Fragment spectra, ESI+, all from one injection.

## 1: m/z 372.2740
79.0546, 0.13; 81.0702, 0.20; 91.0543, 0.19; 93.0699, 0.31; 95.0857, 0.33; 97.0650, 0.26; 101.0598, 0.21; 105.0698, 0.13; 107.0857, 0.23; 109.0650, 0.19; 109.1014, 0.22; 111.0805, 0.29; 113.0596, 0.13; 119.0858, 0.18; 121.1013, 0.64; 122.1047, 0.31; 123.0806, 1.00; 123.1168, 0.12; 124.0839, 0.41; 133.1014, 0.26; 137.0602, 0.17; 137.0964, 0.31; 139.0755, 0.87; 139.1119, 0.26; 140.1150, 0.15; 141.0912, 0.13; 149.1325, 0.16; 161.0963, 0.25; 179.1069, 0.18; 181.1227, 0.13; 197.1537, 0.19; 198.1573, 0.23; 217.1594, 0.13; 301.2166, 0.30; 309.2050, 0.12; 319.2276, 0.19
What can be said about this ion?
Formula candidates: C20H38NO5+ (85% of fragment height). Fragments with one fitting formula: 149.1325 C11H17+, 141.0912 C8H13O2+, 139.1119 C9H15O+, 139.0755 C8H11O2+, 137.0602 C8H9O2+, 123.1168 C9H15+, 119.0858 C9H11+, 113.0596 C6H9O2+, 111.0805 C7H11O+, 109.1014 C8H13+, 109.0650 C7H9O+, 107.0857 C8H11+, 105.0698 C8H9+, 101.0598 C5H9O2+, 97.0650 C6H9O+, 95.0857 C7H11+, 93.0699 C7H9+, 91.0543 C7H7+, 81.0702 C6H9+, 79.0546 C6H7+. Possible markers: 91.0543 (benzyl or tropylium). Retention 8.3 min.

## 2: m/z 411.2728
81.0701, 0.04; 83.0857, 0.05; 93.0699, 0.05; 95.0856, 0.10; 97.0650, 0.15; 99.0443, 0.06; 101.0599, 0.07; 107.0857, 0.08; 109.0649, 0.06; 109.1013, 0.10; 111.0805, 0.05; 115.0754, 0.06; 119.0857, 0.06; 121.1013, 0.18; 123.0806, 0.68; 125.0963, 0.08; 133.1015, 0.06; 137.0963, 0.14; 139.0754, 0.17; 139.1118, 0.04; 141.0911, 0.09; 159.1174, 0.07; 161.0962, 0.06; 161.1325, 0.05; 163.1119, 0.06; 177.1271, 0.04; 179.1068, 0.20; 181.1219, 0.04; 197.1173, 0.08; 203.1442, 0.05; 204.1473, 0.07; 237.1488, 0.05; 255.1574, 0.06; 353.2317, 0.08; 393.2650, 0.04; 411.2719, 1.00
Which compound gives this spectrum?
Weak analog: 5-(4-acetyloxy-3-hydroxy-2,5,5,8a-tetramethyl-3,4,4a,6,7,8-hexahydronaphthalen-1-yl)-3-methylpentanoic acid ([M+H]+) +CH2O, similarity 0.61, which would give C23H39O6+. Fragments with one fitting formula: 163.1119 C11H15O+, 161.1325 C12H17+, 141.0911 C8H13O2+, 139.1118 C9H15O+, 139.0754 C8H11O2+, 125.0963 C8H13O+, 119.0857 C9H11+, 115.0754 C6H11O2+, 111.0805 C7H11O+, 109.1013 C8H13+, 109.0649 C7H9O+, 107.0857 C8H11+, 101.0599 C5H9O2+, 99.0443 C5H7O2+, 97.0650 C6H9O+, 95.0856 C7H11+, 93.0699 C7H9+, 83.0857 C6H11+, 81.0701 C6H9+. Retention 8.3 min.

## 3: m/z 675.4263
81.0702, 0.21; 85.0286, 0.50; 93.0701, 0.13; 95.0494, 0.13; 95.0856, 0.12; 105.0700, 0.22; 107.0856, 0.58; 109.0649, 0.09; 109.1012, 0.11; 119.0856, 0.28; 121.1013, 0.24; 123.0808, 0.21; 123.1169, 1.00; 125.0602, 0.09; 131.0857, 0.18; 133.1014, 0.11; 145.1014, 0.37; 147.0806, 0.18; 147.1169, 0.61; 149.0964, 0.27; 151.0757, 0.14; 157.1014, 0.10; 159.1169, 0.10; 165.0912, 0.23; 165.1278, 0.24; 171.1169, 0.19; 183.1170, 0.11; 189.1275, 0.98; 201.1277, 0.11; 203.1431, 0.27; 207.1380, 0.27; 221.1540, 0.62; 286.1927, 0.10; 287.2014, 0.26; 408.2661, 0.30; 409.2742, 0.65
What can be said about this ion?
Formula candidates: C42H59O7+ (100% of fragment height). If right, neutral C42H58O7, [M+H]+. Under C42H59O7+: assigned ions: 409.2742 C27H37O3+, 287.2014 C19H27O2+, 221.1540 C14H21O2+, 207.1380 C13H19O2+, 203.1431 C14H19O+, 201.1277 C14H17O+, 189.1275 C13H17O+, 183.1170 C14H15+, 171.1169 C13H15+, 165.1278 C11H17O+, 165.0912 C10H13O2+, 157.1014 C12H13+, 151.0757 C9H11O2+, 149.0964 C10H13O+, 147.1169 C11H15+, 147.0806 C10H11O+, 145.1014 C11H13+, 131.0857 C10H11+, 125.0602 C7H9O2+, 123.1169 C9H15+, 119.0856 C9H11+, 109.1012 C8H13+, 109.0649 C7H9O+, 107.0856 C8H11+, 105.0700 C8H9+, 95.0856 C7H11+, 95.0494 C6H7O+, 93.0701 C7H9+, 85.0286 C4H5O2+, 81.0702 C6H9+. Retention 8.5 min.

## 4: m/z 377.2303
79.0546, 0.03 <C6H7+>; 81.0701, 0.13 <C6H9+>; 93.0700, 0.01 <C7H9+>; 95.0492, 0.01 <C6H7O+>; 95.0858, 0.02 <C7H11+>; 97.0648, 0.02 <C6H9O+>; 101.0597, 0.01 <C5H9O2+>; 105.0699, 0.02 <C8H9+>; 107.0856, 0.03 <C8H11+>; 109.0649, 0.11 <C7H9O+>; 109.1013, 0.02 <C8H13+>; 111.0806, 0.01 <C7H11O+>; 119.0855, 0.01 <C9H11+>; 121.1013, 0.03; 123.0805, 0.10; 123.1169, 0.01 <C9H15+>; 125.0964, 0.01 <C8H13O+>; 133.1012, 0.02; 135.1166, 0.01 <C10H15+>; 137.0965, 0.01; 139.0372, 0.02 <C5H8NaO3+>; 145.1012, 0.01 <C11H13+>; 147.0805, 0.01 <C10H11O+>; 149.0961, 0.01 <C10H13O+>; 157.1013, 0.01 <C12H13+>; 159.1169, 0.02; 161.0961, 0.01 <C11H13O+>; 163.1121, 0.01 <C11H15O+>; 171.1175, 0.03 <C13H15+>; 185.1330, 0.01 <C14H17+ (loss of C6H17NaO5)>; 211.1484, 0.01; 313.1180, 0.01; 319.1892, 0.02 <C17H28NaO4+ (loss of C3H6O)>; 359.1834, 0.01; 359.2235, 0.02; 377.2306, 1.00 <precursor>
What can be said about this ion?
Best ion formula, uncertain: C20H34NaO5+. Retention 8.7 min.

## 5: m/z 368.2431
79.0545, 0.23 <C6H7+>; 81.0701, 1.00 <C6H9+>; 91.0544, 0.31 <C7H7+>; 93.0700, 0.49 <C7H9+>; 95.0493, 0.10 <C6H7O+>; 95.0857, 0.23 <C7H11+>; 105.0700, 0.21 <C8H9+>; 107.0855, 0.19 <C8H11+>; 109.0649, 0.98 <C7H9O+>; 109.1013, 0.19 <C8H13+>; 117.0699, 0.24 <C9H9+>; 119.0857, 0.21 <C9H11+>; 121.1013, 0.17; 123.0804, 0.16; 129.0698, 0.15 <C10H9+>; 131.0857, 0.25 <C10H11+>; 133.1013, 0.21; 135.0807, 0.10 <C9H11O+>; 135.1170, 0.10 <C10H15+>; 137.0598, 0.26 <C8H9O2+>; 143.0856, 0.11 <C11H11+>; 145.1013, 0.16 <C11H13+>; 147.1168, 0.10 <C11H15+>; 155.0705, 0.11 <C8H11O3+>; 157.1012, 0.11 <C12H13+>; 159.1167, 0.13; 161.1328, 0.17 <C12H17+>; 167.0852, 0.08 <C13H11+>; 169.1012, 0.09 <C13H13+ (loss of C7H21NO5)>; 171.1169, 0.14 <C13H15+ (loss of C7H19NO5)>; 175.1482, 0.08 <C13H19+ (loss of C7H15NO5)>; 181.1011, 0.15 <C14H13+ (loss of C6H21NO5)>; 187.1481, 0.22 <C14H19+ (loss of C6H15NO5)>; 251.1802, 0.12 <C19H23+ (loss of CH11NO5)>; 269.1903, 0.12 <C19H25O+ (loss of CH9NO4)>; 315.1946, 0.10
What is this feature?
C20H34NO5+; most likely C20H30O5 as [M+NH4]+. No structure assigned. Retention 8.2 min.

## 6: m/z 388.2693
81.0702, 0.20 <C6H9+>; 83.0858, 0.16 <C6H11+>; 93.0700, 0.22 <C7H9+>; 95.0856, 0.57 <C7H11+>; 97.0649, 0.80 <C6H9O+>; 99.0442, 0.36 <C5H7O2+>; 99.0808, 0.37 <C6H11O+>; 101.0598, 0.29 <C5H9O2+>; 107.0857, 0.34 <C8H11+>; 109.0649, 0.21 <C7H9O+>; 109.1013, 0.61 <C8H13+>; 111.0806, 0.30 <C7H11O+>; 113.0598, 0.44 <C6H9O2+>; 115.0752, 0.22 <C6H11O2+>; 119.0855, 0.21 <C9H11+>; 121.1012, 0.71; 123.0805, 1.00; 123.1168, 0.39 <C9H15+>; 125.0964, 0.30 <C8H13O+>; 127.0754, 0.20 <C7H11O2+>; 133.1013, 0.22; 135.1172, 0.23 <C10H15+>; 137.0961, 0.55; 139.0757, 0.26 <C8H11O2+>; 139.1120, 0.21 <C9H15O+>; 141.0910, 0.24 <C8H13O2+>; 149.0960, 0.19 <C10H13O+>; 149.1329, 0.21 <C11H17+>; 151.0752, 0.29 <C9H11O2+>; 153.0912, 0.22 <C9H13O2+>; 155.1070, 0.22 <C9H15O2+>; 159.1170, 0.17; 179.1071, 0.32 <C11H15O2+>; 179.1430, 0.18 <C12H19O+>; 289.2158, 0.17 <C19H29O2+ (loss of CH9NO4)>; 325.2010, 0.28 <C18H29O5+ (loss of C2H9NO)>
What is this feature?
C20H38NO6+; most likely C20H34O6 as [M+NH4]+. No structure assigned. Retention 8.2 min.

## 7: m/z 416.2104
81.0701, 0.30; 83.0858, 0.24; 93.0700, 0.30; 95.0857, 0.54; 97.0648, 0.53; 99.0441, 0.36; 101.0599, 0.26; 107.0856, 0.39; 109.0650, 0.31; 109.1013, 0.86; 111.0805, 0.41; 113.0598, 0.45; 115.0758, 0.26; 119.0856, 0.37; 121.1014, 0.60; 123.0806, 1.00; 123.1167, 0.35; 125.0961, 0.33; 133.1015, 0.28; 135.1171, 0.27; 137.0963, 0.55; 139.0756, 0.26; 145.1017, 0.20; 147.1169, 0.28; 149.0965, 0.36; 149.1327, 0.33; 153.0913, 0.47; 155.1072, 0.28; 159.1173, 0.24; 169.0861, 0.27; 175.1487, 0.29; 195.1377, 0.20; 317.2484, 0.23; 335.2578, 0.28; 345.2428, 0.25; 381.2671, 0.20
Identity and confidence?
Formula candidates: C20H34NO6S+ (100% of fragment height). Under C20H34NO6S+: assigned ions: 195.1377 C12H19O2+, 175.1487 C13H19+, 169.0861 C9H13O3+, 155.1072 C9H15O2+, 153.0913 C9H13O2+, 149.1327 C11H17+, 149.0965 C10H13O+, 147.1169 C11H15+, 145.1017 C11H13+, 139.0756 C8H11O2+, 135.1171 C10H15+, 125.0961 C8H13O+, 123.1167 C9H15+, 119.0856 C9H11+, 115.0758 C6H11O2+, 113.0598 C6H9O2+, 111.0805 C7H11O+, 109.1013 C8H13+, 109.0650 C7H9O+, 107.0856 C8H11+, 101.0599 C5H9O2+, 99.0441 C5H7O2+, 97.0648 C6H9O+, 95.0857 C7H11+, 93.0700 C7H9+, 83.0858 C6H11+, 81.0701 C6H9+. Retention 8.6 min.

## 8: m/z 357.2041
81.0701, 0.04 <C6H9+>; 83.0856, 0.04 <C6H11+>; 85.0650, 0.03; 93.0700, 0.04 <C7H9+>; 95.0491, 0.04 <C6H7O+>; 95.0858, 0.07 <C7H11+>; 97.0650, 0.06 <C6H9O+>; 99.0804, 0.03; 101.0597, 0.04 <C5H9O2+>; 107.0857, 0.08 <C8H11+>; 109.0649, 0.03; 109.1014, 0.12 <C8H13+>; 111.0806, 0.06 <C7H11O+>; 113.0601, 0.07 <C6H9O2+>; 115.0753, 0.04 <C6H11O2+>; 119.0855, 0.04 <C9H11+>; 121.1012, 0.14; 123.0807, 0.16; 123.1170, 0.06 <C9H15+>; 125.0966, 0.08 <C8H13O+>; 127.1118, 0.05 <C8H15O+>; 133.1012, 0.04; 135.1169, 0.04 <C10H15+>; 137.0962, 0.06; 139.0752, 0.04 <C8H11O2+>; 147.1172, 0.05 <C11H15+>; 149.1326, 0.04 <C11H17+>; 155.1074, 0.03; 157.1013, 0.04 <C12H13+>; 183.1383, 0.04 <C11H19O2+ (loss of C9H11NaO2)>; 229.1202, 0.05 <C13H18NaO2+ (loss of C7H12O2)>; 321.1823, 0.15; 322.2095, 0.03; 339.1552, 0.09; 339.1930, 0.88 <C20H28NaO3+ (loss of H2O)>; 357.2044, 1.00 <precursor>
What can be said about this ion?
C20H30NaO4+; most likely C20H30O4 as [M+Na]+. No structure assigned. Retention 8.7 min.

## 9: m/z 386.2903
81.0702, 0.23 <C6H9+>; 93.0701, 0.25 <C7H9+>; 95.0858, 0.41 <C7H11+>; 97.0650, 0.74 <C6H9O+>; 99.0442, 0.59 <C5H7O2+>; 99.0803, 0.18 <C6H11O+>; 101.0600, 0.23 <C5H9O2+>; 107.0855, 0.42 <C8H11+>; 109.0650, 0.24 <C7H9O+>; 109.1014, 0.58 <C8H13+>; 111.0807, 0.39 <C7H11O+>; 113.0600, 0.29 <C6H9O2+>; 115.0756, 0.20 <C6H11O2+>; 119.0859, 0.29 <C9H11+>; 121.1013, 0.57; 123.0806, 1.00; 123.1169, 0.32 <C9H15+>; 125.0964, 0.24 <C8H13O+>; 133.1011, 0.25; 135.0803, 0.22 <C9H11O+>; 135.1173, 0.28 <C10H15+>; 137.0961, 0.41; 139.0756, 0.53 <C8H11O2+>; 141.0911, 0.20 <C8H13O2+>; 147.1171, 0.19 <C11H15+>; 149.1325, 0.22 <C11H17+>; 153.0911, 0.17 <C9H13O2+>; 155.1068, 0.20 <C9H15O2+>; 159.1167, 0.19; 161.0963, 0.30 <C11H13O+>; 177.1274, 0.19 <C12H17O+>; 179.1069, 0.23 <C11H15O2+>; 197.1172, 0.18 <C11H17O3+ (loss of C10H23NO2)>; 267.1597, 0.25; 333.2423, 0.18 <C21H33O3+ (loss of 2 H2O + NH3)>; 351.2538, 0.21 <C21H35O4+ (loss of H2O + NH3)>
What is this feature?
C21H40NO5+; most likely C21H36O5 as [M+NH4]+. No structure assigned. Retention 8.5 min.

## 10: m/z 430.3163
81.0701, 0.13 <C6H9+>; 89.0599, 0.19; 93.0700, 0.13 <C7H9+>; 95.0858, 0.26 <C7H11+>; 97.0648, 0.26 <C6H9O+>; 99.0805, 0.18 <C6H11O+>; 101.0598, 0.25 <C5H9O2+>; 107.0856, 0.21 <C8H11+>; 109.0648, 0.16 <C7H9O+>; 109.1013, 0.31 <C8H13+>; 111.0805, 0.25 <C7H11O+>; 113.0597, 0.26 <C6H9O2+>; 115.0754, 0.14 <C6H11O2+>; 119.0854, 0.16 <C9H11+>; 121.1013, 0.53; 123.0805, 1.00; 123.1170, 0.14 <C9H15+>; 124.0837, 0.16; 137.0962, 0.21; 139.0754, 0.13 <C8H11O2+>; 139.1119, 0.23 <C9H15O+>; 141.0913, 0.26 <C8H13O2+>; 147.1170, 0.19 <C11H15+>; 149.0962, 0.13 <C10H13O+>; 151.1121, 0.17 <C10H15O+>; 153.0914, 0.17 <C9H13O2+>; 161.0966, 0.14 <C11H13O+>; 175.1116, 0.16 <C12H15O+>; 211.1334, 0.29 <C12H19O3+>; 251.1644, 0.43; 289.2155, 0.15; 291.1958, 0.22; 309.2061, 0.19; 325.2010, 0.13; 349.2378, 0.19 <C21H33O4+ (loss of C2H11NO2)>; 367.2487, 0.20 <C21H35O5+ (loss of C2H9NO)>
Identity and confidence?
Best ion formula, uncertain: C23H44NO6+. This ion alone may not settle the call. Retention 8.6 min.

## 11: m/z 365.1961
93.0700, 0.07 <C7H9+>; 95.0491, 0.07 <C6H7O+>; 95.0856, 0.08 <C7H11+>; 97.0649, 0.12 <C6H9O+>; 105.0700, 0.11 <C8H9+>; 107.0858, 0.21 <C8H11+>; 109.0649, 0.21 <C7H9O+>; 109.1014, 0.09 <C8H13+>; 111.0806, 0.08 <C7H11O+>; 119.0857, 0.16 <C9H11+>; 121.1014, 0.16; 123.0806, 0.25; 125.0963, 0.22 <C8H13O+>; 133.1015, 0.11; 137.0962, 0.09; 139.0754, 0.11 <C8H11O2+>; 143.0858, 0.06 <C11H11+>; 145.1012, 0.20 <C11H13+>; 147.0806, 0.11 <C10H11O+>; 151.0758, 0.07 <C9H11O2+>; 157.1018, 0.08 <C12H13+>; 159.1170, 0.48; 161.0963, 0.14 <C11H13O+>; 161.1327, 0.26 <C12H17+>; 163.1118, 0.07 <C11H15O+>; 170.1092, 0.10; 185.1327, 0.23 <C14H17+ (loss of C6H12O6)>; 187.1118, 0.07 <C13H15O+ (loss of C7H14O5)>; 189.0912, 0.10 <C12H13O2+ (loss of C8H16O4)>; 203.1433, 1.00 <C14H19O+ (loss of C6H10O5)>; 231.1018, 0.65 <C14H15O3+ (loss of C6H14O3)>; 263.1649, 0.08 <C16H23O3+ (loss of C4H6O3)>; 287.1645, 0.32 <C18H23O3+ (loss of C2H6O3)>; 305.1748, 0.19 <C18H25O4+ (loss of C2H4O2)>; 347.2202, 0.15; 365.1934, 0.10 <precursor>
What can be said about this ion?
Best ion formula, uncertain: C20H29O6+. The call may need more than this one scan. Retention 8.3 min.

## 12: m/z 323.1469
81.0702, 0.31 <C6H9+>; 93.0701, 0.31 <C7H9+>; 95.0856, 0.43 <C7H11+>; 97.0649, 0.32 <C6H9O+>; 99.0442, 0.19 <C5H7O2+>; 101.0600, 0.36 <C5H9O2+>; 105.0702, 0.23 <C8H9+>; 107.0858, 0.40 <C8H11+>; 109.0649, 0.26 <C7H9O+>; 109.1013, 0.57 <C8H13+>; 111.0807, 0.36 <C7H11O+>; 113.0601, 0.29 <C6H9O2+>; 119.0856, 0.46 <C9H11+>; 121.1012, 0.50; 123.0806, 1.00; 123.1171, 0.31 <C9H15+>; 125.0964, 0.26 <C8H13O+ (loss of C7H11NaO5)>; 133.1010, 0.25; 135.0811, 0.22 <C9H11O+ (loss of C6H13NaO5)>; 135.1170, 0.29 <C10H15+ (loss of C5H9NaO6)>; 137.0961, 0.49; 139.0366, 0.20 <C5H8NaO3+ (loss of C10H16O3)>; 139.0754, 0.21 <C8H11O2+ (loss of C7H13NaO4)>; 147.1169, 0.25 <C11H15+ (loss of C4H9NaO6)>; 149.0599, 0.46 <C9H9O2+ (loss of C6H15NaO4)>; 149.1331, 0.29 <C11H17+ (loss of C4H7NaO6)>; 153.0905, 0.25 <C9H13O2+ (loss of C6H11NaO4)>; 159.1168, 0.28; 161.1327, 0.30 <C12H17+ (loss of C3H7NaO6)>; 167.0704, 0.30 <C9H11O3+ (loss of C6H13NaO3)>; 177.1277, 0.22 <C12H17O+ (loss of C3H7NaO5)>; 200.1732, 0.21; 263.0887, 0.32 <C12H16NaO5+ (loss of C3H8O)>; 287.1647, 0.32; 305.2118, 0.28; 323.1469, 0.29 <precursor>
Identity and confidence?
Best ion formula, uncertain: C15H24NaO6+. This ion alone may not settle the call. Retention 8.5 min.

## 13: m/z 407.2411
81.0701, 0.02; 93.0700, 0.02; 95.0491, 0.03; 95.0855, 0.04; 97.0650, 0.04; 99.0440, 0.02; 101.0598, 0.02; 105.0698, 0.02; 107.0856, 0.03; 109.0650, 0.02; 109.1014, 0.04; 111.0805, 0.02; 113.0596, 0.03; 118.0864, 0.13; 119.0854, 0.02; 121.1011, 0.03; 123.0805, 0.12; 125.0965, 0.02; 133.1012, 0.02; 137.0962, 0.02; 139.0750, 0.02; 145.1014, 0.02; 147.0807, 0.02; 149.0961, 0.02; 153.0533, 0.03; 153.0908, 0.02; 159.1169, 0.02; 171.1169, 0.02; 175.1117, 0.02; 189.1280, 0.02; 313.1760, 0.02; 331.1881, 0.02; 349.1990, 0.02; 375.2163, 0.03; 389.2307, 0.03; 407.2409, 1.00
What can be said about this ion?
Mass differences fit H2O to 389.2307. Fragments with one fitting formula: 171.1169 C13H15+, 149.0961 C10H13O+, 145.1014 C11H13+, 125.0965 C8H13O+, 119.0854 C9H11+, 118.0864 C5H12NO2+, 113.0596 C6H9O2+, 111.0805 C7H11O+, 109.1014 C8H13+, 109.0650 C7H9O+, 107.0856 C8H11+, 105.0698 C8H9+, 101.0598 C5H9O2+, 99.0440 C5H7O2+, 97.0650 C6H9O+, 95.0855 C7H11+, 95.0491 C6H7O+, 93.0700 C7H9+, 81.0701 C6H9+. Retention 8.3 min.

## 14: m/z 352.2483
79.0546, 0.11 <C6H7+>; 81.0700, 0.10 <C6H9+>; 93.0698, 0.11 <C7H9+>; 95.0856, 0.13 <C7H11+>; 97.0651, 0.15 <C6H9O+>; 101.0599, 0.12 <C5H9O2+>; 105.0699, 0.13 <C8H9+>; 107.0855, 0.18 <C8H11+>; 109.0647, 0.19 <C7H9O+>; 109.1012, 0.15 <C8H13+>; 111.0806, 0.10 <C7H11O+>; 113.0596, 0.15 <C6H9O2+>; 117.0700, 0.12 <C9H9+>; 119.0858, 0.18 <C9H11+>; 121.1012, 0.15; 123.0806, 0.41; 124.0837, 0.15; 127.0754, 0.12 <C7H11O2+>; 129.0695, 0.11 <C10H9+>; 131.0854, 0.13 <C10H11+>; 133.1015, 0.11; 135.0803, 0.18 <C9H11O+>; 137.0964, 0.16; 139.0752, 0.18 <C8H11O2+>; 143.0857, 0.12 <C11H11+>; 164.1066, 0.28 <C10H14NO+ (loss of C10H20O3)>; 165.1150, 0.21 <C10H15NO+•>; 223.1333, 0.11 <C13H19O3+ (loss of C7H15NO)>; 279.0935, 1.00; 289.1802, 0.18 <C18H25O3+ (loss of C2H9NO)>; 290.2486, 0.42 <C19H32NO+ (loss of CH2O3)>; 317.1415, 0.10; 317.1759, 0.14; 334.2386, 0.16 <C20H32NO3+ (loss of H2O)>; 335.1850, 0.17; 352.2501, 0.97 <precursor>
Best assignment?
Best ion formula, uncertain: C20H34NO4+. Retention 8.2 min.

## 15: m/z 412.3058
81.0702, 0.10 <C6H9+>; 93.0701, 0.11 <C7H9+>; 95.0858, 0.18 <C7H11+>; 97.0649, 0.21 <C6H9O+>; 99.0442, 0.14 <C5H7O2+>; 101.0597, 0.20 <C5H9O2+>; 105.0701, 0.08 <C8H9+>; 107.0858, 0.14 <C8H11+>; 109.0649, 0.15 <C7H9O+>; 109.1013, 0.17 <C8H13+>; 110.1046, 0.08; 111.0805, 0.07 <C7H11O+>; 113.0599, 0.09 <C6H9O2+>; 119.0856, 0.10 <C9H11+>; 121.1012, 0.29; 122.1048, 0.11; 123.0806, 1.00; 123.1167, 0.07 <C9H15+>; 124.0839, 0.38; 125.0963, 0.08 <C8H13O+>; 127.0754, 0.08 <C7H11O2+>; 133.1013, 0.10; 137.0961, 0.20; 138.0996, 0.10; 139.0755, 0.17 <C8H11O2+>; 141.0909, 0.10 <C8H13O2+>; 147.1169, 0.10 <C11H15+>; 149.0964, 0.09 <C10H13O+>; 161.0964, 0.07 <C11H13O+>; 169.0860, 0.11 <C9H13O3+>; 171.1169, 0.07 <C13H15+>; 179.1068, 0.11 <C11H15O2+>; 199.1318, 0.13; 200.1362, 0.09; 313.2158, 0.08 <C21H29O2+ (loss of C2H13NO3)>; 331.2281, 0.08 <C21H31O3+ (loss of C2H11NO2)>
What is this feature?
C23H42NO5+; most likely C23H38O5 as [M+NH4]+. No structure assigned. Retention 8.6 min.

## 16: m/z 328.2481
93.0699, 0.06 <C7H9+>; 95.0857, 0.11 <C7H11+>; 97.0649, 0.82 <C6H9O+>; 99.0442, 0.07 <C5H7O2+>; 107.0855, 0.11 <C8H11+>; 109.1014, 0.15 <C8H13+>; 111.0805, 1.00 <C7H11O+>; 113.0599, 0.07 <C6H9O2+>; 115.0755, 0.07 <C6H11O2+>; 119.0858, 0.08 <C9H11+>; 121.1012, 0.14; 123.0806, 0.16; 123.1171, 0.08 <C9H15+>; 125.0963, 0.05 <C8H13O+>; 129.0911, 0.05 <C7H13O2+ (loss of C11H21NO2)>; 133.1013, 0.17; 137.0963, 0.20; 139.0755, 0.91 <C8H11O2+ (loss of C10H23NO2)>; 141.0910, 0.06 <C8H13O2+ (loss of C10H21NO2)>; 147.1168, 0.15 <C11H15+ (loss of C7H19NO4)>; 173.1328, 0.11 <C13H17+ (loss of C5H17NO4)>; 175.1117, 0.13 <C12H15O+ (loss of C6H19NO3)>; 179.1069, 0.07 <C11H15O2+ (loss of C7H19NO2)>; 187.1483, 0.11; 191.1431, 0.08; 197.1174, 0.05 <C11H17O3+ (loss of C7H17NO)>; 205.1590, 0.07; 215.1435, 0.12 <C15H19O+ (loss of C3H15NO3)>; 223.1693, 0.08 <C14H23O2+ (loss of C4H11NO2)>; 233.1535, 0.13 <C15H21O2+ (loss of C3H13NO2)>; 247.1695, 0.05 <C16H23O2+ (loss of C2H11NO2)>; 257.1543, 0.06; 275.1643, 0.08; 275.2010, 0.05 <C18H27O2+ (loss of 2 H2O + NH3)>; 293.1750, 0.09; 293.2113, 0.06 <C18H29O3+ (loss of H2O + NH3)>
What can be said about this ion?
Best ion formula, uncertain: C18H34NO4+. Retention 8.2 min.

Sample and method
Organism or sample type: Pseudo-nitzschia cuspidata
MS platform: Q Exactive
Study design: Cultures of the diatom Pseudo-nitzschia cuspidata treated with jasmonic acid were analysed by LC-MS on a Q Exactive, alongside domoic acid and related standards, blanks and QC runs.
Sample metadata: method: Q Exactive; treatment: jasmonic acid
Data set: 220420 PcuspJA EnvMetabOrbi
MassIVE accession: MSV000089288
